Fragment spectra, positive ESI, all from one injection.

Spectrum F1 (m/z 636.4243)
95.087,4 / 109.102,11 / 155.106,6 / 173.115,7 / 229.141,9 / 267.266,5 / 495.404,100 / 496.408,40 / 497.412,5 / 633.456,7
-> Precursor loses C2H8NO4P to 495.404. Peaks explained: 495.404 C30H55O5+, 267.266 C18H35O+, 155.106 C9H15O2+, 109.102 C8H13+. A weak lead: PE 27:1;O, C32H62NO9P, [M+H]+. Elutes at 515 s.

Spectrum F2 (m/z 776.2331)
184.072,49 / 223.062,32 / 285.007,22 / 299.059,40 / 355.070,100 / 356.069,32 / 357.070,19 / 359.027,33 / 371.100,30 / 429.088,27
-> Reads as siloxane background ion. Elutes at 631 s.

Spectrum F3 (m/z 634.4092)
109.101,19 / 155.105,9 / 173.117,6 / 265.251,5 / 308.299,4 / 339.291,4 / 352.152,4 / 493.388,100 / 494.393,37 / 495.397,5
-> Precursor loses C2H8NO4P to 493.388. Fragments: 493.388 C30H53O5+, 155.105 C9H15O2+, 109.101 C8H13+. Tentative composition C32H61NO9P+. Elutes at 483 s.

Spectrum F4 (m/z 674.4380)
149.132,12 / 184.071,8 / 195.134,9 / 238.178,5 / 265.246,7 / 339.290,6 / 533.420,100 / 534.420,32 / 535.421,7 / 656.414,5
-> Peaks explained: 533.420 C33H57O5+, 149.132 C11H17+. Tentative composition C35H65NO9P+. Elutes at 512 s.

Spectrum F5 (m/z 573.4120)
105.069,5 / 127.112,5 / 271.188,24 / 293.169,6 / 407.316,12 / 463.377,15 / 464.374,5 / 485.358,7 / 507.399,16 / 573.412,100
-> Fragments: 507.399 C29H56NaO5+, 463.377 C29H51O4+, 407.316 C25H43O4+, 127.112 C8H15O+. Tentative composition C33H58NaO6+. Elutes at 656 s.

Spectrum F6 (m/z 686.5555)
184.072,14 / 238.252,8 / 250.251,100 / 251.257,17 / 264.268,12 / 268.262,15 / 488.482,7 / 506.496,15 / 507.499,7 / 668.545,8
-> Main product ions: 268.262 C17H34NO+, 250.251 C17H32N+. A weak lead: HexCer 33:1;O2, C39H75NO8, [M+H]+. Elutes at 610 s.

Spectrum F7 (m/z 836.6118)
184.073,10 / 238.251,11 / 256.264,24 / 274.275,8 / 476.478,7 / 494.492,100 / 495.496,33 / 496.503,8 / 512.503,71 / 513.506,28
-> Precursor loses C12H20O10 to 512.503. Peaks explained: 512.503 C32H66NO3+, 494.492 C32H64NO2+. Probably Hex2Cer 32:0;O2, C44H85NO13, as [M+H]+. Elutes at 582 s.

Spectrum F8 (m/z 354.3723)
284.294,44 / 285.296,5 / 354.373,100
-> Likely amylamine-C18:0, CCCCCCCCCCCCCCCCCC(=O)NCCCCC or a close isomer (C23H47NO, [M+H]+). A better scan would help confirm this. Elutes at 605 s.
Ranked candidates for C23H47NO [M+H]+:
0.28 amylamine-C18:0, CCCCCCCCCCCCCCCCCC(=O)NCCCCC
0.04 N-(3-methylbutyl)octadecanamide, CCCCCCCCCCCCCCCCCC(=O)NCCC(C)C
0.68 not listed

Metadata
Source given for the study: food metagenome
Mass spectrometer: maXis
Preparation in this study: Standard global foodomics ethanol extraction; C18 reversed-phase UHPLC; Bruker maXis Impact QTOF, positive polarity LC-MS/MS.
Run details: extract: ethanol extraction; method: C18 RP-UHPLC, positive mode, Bruker maXis Impact; material: milk-based drink
Title: GFOP beverage
